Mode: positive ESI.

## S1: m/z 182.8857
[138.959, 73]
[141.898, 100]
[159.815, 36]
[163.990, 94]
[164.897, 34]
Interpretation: Likely inorganic or metal-containing ion. Observed at 178 s.

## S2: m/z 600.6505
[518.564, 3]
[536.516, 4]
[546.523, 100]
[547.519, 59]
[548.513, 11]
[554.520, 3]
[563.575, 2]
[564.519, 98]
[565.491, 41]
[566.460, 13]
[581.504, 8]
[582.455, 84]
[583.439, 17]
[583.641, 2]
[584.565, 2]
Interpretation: Likely inorganic or metal-containing ion. Observed at 667 s.

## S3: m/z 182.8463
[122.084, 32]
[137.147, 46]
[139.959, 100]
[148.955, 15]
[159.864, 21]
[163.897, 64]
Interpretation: Likely inorganic or metal-containing ion. Observed at 182 s.

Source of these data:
Source: Fungi
MS platform: amaZon X
Preparation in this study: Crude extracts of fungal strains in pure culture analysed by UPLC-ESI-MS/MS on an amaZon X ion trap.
Material: crude extract of pure fungal culture
Setting: root endosphere isolate
Method: UPLC-ESI-MS/MS, amaZon X
Study: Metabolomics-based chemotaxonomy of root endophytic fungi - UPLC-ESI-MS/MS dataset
Tags: Endophytes, Fungi
MassIVE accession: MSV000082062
